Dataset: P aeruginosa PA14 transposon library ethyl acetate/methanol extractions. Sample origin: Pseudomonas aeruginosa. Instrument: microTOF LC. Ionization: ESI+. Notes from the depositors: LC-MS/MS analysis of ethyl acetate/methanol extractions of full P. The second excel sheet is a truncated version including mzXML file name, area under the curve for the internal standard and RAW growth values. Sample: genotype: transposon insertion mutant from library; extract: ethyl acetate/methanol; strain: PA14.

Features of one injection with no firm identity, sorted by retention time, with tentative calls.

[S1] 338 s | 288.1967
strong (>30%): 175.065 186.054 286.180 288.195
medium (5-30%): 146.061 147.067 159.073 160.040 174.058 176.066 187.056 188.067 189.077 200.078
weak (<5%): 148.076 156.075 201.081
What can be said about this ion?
Composition C18H26NO2+; not identified further.

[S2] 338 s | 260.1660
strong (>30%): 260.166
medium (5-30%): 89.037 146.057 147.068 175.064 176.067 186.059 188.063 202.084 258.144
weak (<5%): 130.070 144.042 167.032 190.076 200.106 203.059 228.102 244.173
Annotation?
Tentative composition C16H22NO2+.

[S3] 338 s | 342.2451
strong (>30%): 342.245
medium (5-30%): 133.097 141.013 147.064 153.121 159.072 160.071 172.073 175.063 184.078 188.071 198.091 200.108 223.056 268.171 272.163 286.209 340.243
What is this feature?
Tentative composition C22H32NO2+. This scan alone may not settle the call.

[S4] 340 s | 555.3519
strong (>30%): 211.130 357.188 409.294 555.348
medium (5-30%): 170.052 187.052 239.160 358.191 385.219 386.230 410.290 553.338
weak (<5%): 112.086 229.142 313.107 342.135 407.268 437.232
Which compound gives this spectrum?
Losses from the precursor: C6H10O4 to 409.294. [M+Na]+ of C28H52O9; a weak lead is CCCCCCCCCC(CC(=O)O)OC(=O)CC(CCCCCCC)OC1OC(C)C(O)C(O)C1O or something close to it. Class: Fatty Acyls. Confidence 0.51.
Candidates for C28H52O9 [M+Na]+, with the chance of each: CCCCCCCCCC(CC(=O)O)OC(=O)CC(CCCCCCC)OC1OC(C)C(O)C(O)C1O 40% | CCCCCCCCCC(CC(=O)OC(CCCCCCC)CC(=O)O)OC1OC(C)C(O)C(O)C1O 15% | other 45%

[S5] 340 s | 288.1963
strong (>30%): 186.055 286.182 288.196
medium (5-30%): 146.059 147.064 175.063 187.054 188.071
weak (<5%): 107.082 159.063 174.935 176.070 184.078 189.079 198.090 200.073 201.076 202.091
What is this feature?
Composition C18H26NO2+; not identified further.

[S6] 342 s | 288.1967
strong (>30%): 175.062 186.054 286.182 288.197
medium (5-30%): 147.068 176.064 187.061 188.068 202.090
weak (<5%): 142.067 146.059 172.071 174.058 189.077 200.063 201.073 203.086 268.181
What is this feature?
Composition C18H26NO2+; not identified further.

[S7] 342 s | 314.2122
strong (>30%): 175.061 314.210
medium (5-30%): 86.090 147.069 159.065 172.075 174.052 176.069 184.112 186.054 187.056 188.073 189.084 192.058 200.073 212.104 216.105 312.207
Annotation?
Fragment formulas: 200.073 C12H10NO2+, 186.054 C11H8NO2+, 184.112 C13H14N+, 176.069 C10H10NO2+, 172.075 C11H10NO+. Ion C20H28NO2+, likely [M+H]+ of C20H27NO2; structure open.

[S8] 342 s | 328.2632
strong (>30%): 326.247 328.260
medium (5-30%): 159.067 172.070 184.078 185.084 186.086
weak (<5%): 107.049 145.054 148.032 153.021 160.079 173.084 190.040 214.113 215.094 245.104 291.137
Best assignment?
Composition C22H34NO+; not identified further.

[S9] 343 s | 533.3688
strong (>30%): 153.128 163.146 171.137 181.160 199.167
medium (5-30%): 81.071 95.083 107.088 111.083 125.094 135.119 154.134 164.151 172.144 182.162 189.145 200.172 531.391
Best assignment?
[M+H]+ of C28H52O9; a weak lead is CCCCCCCCCC(CC(=O)OC(CCCCCCC)CC(=O)O)OC1OC(C)C(O)C(O)C1O or something close to it. Class: Fatty Acyls. Confidence 0.52.
Candidates for C28H52O9 [M+H]+, with the chance of each: CCCCCCCCCC(CC(=O)OC(CCCCCCC)CC(=O)O)OC1OC(C)C(O)C(O)C1O 26% | CCCCCCCCCC(CC(=O)O)OC(=O)CC(CCCCCCC)OC1OC(C)C(O)C(O)C1O 18% | other 56%

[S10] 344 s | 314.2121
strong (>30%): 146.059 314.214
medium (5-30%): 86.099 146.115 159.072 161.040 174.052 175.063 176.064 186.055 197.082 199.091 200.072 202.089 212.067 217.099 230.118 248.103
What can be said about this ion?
Assigned ions: 230.118 C14H16NO2+, 200.072 C12H10NO2+, 186.055 C11H8NO2+, 146.059 C9H8NO+. Tentative composition C20H28NO2+. Confidence 0.79.
Candidates for C20H27NO2 [M+H]+, with the chance of each: 1-hydroxy-2-[(Z)-undec-4-enyl]quinolin-4-one, CCCCCCC=CCCCc1cc(=O)c2ccccc2n1O 13% | other 87%

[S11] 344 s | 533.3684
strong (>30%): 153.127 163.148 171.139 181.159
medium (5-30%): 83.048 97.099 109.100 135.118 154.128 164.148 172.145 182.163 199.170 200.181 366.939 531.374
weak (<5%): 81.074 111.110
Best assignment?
[M+H]+ of C28H52O9; a weak lead is CCCCCCCCCC(CC(=O)OC(CCCCCCC)CC(=O)O)OC1OC(C)C(O)C(O)C1O or something close to it. Confidence 0.52.
Candidates for C28H52O9 [M+H]+, with the chance of each: CCCCCCCCCC(CC(=O)OC(CCCCCCC)CC(=O)O)OC1OC(C)C(O)C(O)C1O 26% | CCCCCCCCCC(CC(=O)O)OC(=O)CC(CCCCCCC)OC1OC(C)C(O)C(O)C1O 18% | other 56%

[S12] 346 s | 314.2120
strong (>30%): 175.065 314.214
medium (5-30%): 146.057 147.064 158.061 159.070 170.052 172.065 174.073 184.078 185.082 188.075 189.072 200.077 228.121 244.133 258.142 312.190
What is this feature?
Tentative composition C20H28NO2+. Much of the strong signal is not assigned to this ion.

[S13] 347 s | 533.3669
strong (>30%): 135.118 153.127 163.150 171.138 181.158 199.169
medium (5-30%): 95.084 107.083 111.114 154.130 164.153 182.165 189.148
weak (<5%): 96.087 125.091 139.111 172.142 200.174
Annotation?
[M+H]+ of C28H52O9; a weak lead is CCCCCCCCCC(CC(=O)OC(CCCCCCC)CC(=O)O)OC1OC(C)C(O)C(O)C1O or something close to it. Confidence 0.52.
Candidates for C28H52O9 [M+H]+, with the chance of each: CCCCCCCCCC(CC(=O)OC(CCCCCCC)CC(=O)O)OC1OC(C)C(O)C(O)C1O 26% | CCCCCCCCCC(CC(=O)O)OC(=O)CC(CCCCCCC)OC1OC(C)C(O)C(O)C1O 18% | other 56%

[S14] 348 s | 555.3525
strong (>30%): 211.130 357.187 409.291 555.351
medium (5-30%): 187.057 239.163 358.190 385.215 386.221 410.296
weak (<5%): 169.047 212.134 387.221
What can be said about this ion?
Losses from the precursor: C6H10O4 to 409.291. Fragment formulas: 385.215 C18H34NaO7+, 211.130 C10H20NaO3+, 187.057 C6H12NaO5+, 169.047 C6H10NaO4+. [M+Na]+ of C28H52O9; a weak lead is CCCCCCCCCC(CC(=O)O)OC(=O)CC(CCCCCCC)OC1OC(C)C(O)C(O)C1O or something close to it. Class: Fatty Acyls. Confidence 0.52.
Candidates for C28H52O9 [M+Na]+, with the chance of each: CCCCCCCCCC(CC(=O)O)OC(=O)CC(CCCCCCC)OC1OC(C)C(O)C(O)C1O 40% | CCCCCCCCCC(CC(=O)OC(CCCCCCC)CC(=O)O)OC1OC(C)C(O)C(O)C1O 15% | other 45%

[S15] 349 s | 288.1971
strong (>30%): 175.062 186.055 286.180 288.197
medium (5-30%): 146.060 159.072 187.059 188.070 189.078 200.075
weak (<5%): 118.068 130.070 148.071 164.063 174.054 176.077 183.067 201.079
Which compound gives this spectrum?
Fragment formulas: 188.070 C11H10NO2+, 174.054 C10H8NO2+, 146.060 C9H8NO+. Composition C18H26NO2+; not identified further.

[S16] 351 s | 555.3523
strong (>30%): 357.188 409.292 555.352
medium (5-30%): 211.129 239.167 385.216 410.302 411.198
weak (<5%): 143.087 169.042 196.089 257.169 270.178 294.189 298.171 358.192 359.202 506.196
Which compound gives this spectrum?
Losses from the precursor: C6H10O4 to 409.292. [M+Na]+ of C28H52O9; a weak lead is CCCCCCCCCC(CC(=O)O)OC(=O)CC(CCCCCCC)OC1OC(C)C(O)C(O)C1O or something close to it. Confidence 0.51.
Candidates for C28H52O9 [M+Na]+, with the chance of each: CCCCCCCCCC(CC(=O)O)OC(=O)CC(CCCCCCC)OC1OC(C)C(O)C(O)C1O 40% | CCCCCCCCCC(CC(=O)OC(CCCCCCC)CC(=O)O)OC1OC(C)C(O)C(O)C1O 15% | other 45%

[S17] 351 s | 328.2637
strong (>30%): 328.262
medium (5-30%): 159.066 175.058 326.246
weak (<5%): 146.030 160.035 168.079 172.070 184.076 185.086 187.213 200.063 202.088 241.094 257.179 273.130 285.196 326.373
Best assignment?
Tentative composition C22H34NO+. This scan alone may not settle the call.

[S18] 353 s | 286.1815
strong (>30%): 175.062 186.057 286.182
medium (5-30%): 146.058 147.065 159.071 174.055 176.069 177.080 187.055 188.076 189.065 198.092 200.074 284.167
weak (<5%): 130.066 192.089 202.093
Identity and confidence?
Ion C18H24NO2+, likely [M+H]+ of C18H23NO2; structure open.

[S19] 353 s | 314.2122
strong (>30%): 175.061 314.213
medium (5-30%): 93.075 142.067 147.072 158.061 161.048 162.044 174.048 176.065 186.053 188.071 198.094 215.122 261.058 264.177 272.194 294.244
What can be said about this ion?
Main product ions: 198.094 C13H12NO+, 188.071 C11H10NO2+, 186.053 C11H8NO2+. Ion C20H28NO2+, likely [M+H]+ of C20H27NO2; structure open. Confidence 0.85.
Candidates for C20H27NO2 [M+H]+, with the chance of each: 1-hydroxy-2-[(Z)-undec-4-enyl]quinolin-4-one, CCCCCCC=CCCCc1cc(=O)c2ccccc2n1O 34% | 1-methoxy-3-methyl-2-[(E)-non-2-enyl]quinolin-4-one, CCCCCCC=CCc1c(C)c(=O)c2ccccc2n1OC 11% | 2-((Z)-undec-4'-enyl)-4-hydroxyquinoline N-oxide, CCCCCCC=CCCCc1cc(O)c2ccccc2[n+]1[O-] 5% | other 50%

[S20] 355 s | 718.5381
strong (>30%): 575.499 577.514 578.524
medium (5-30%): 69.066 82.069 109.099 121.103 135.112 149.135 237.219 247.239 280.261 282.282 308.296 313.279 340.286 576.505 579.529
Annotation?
Losses from the precursor: C2H8NO4P to 577.514. Main product ions: 578.524 C33H73NO4P+, 308.296 C20H38NO+. Probably PE 34:1, C39H76NO8P, as [M+H]+. Confidence 0.71.

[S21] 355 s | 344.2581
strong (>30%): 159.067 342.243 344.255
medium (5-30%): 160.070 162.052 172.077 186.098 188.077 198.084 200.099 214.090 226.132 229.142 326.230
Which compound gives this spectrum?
Tentative composition C22H34NO2+. This scan alone may not settle the call.

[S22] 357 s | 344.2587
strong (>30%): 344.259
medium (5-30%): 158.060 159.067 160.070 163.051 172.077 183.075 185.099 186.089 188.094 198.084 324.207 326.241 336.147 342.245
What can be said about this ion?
Tentative composition C22H34NO2+.

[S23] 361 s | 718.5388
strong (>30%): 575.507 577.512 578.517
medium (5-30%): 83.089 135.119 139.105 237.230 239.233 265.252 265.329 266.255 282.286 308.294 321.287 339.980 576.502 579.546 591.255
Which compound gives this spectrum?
Losses from the precursor: C2H8NO4P to 577.512. Probably PE 34:1, C39H76NO8P, as [M+H]+. Confidence 0.75.

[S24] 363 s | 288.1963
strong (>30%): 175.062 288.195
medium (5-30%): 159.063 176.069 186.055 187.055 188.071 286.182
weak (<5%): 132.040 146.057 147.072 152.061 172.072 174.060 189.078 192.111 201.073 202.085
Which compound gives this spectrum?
Composition C18H26NO2+; not identified further.

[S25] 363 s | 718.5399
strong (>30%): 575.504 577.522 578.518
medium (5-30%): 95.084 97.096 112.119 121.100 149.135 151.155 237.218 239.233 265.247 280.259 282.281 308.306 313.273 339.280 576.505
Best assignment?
Losses from the precursor: C2H8NO4P to 577.522. Main product ions: 577.522 C37H69O4+, 575.504 C37H67O4+, 313.273 C19H37O3+, 282.281 C18H36NO+, 121.100 C9H13+, 95.084 C7H11+. Probably PE 34:1, C39H76NO8P, as [M+H]+. Confidence 0.75.
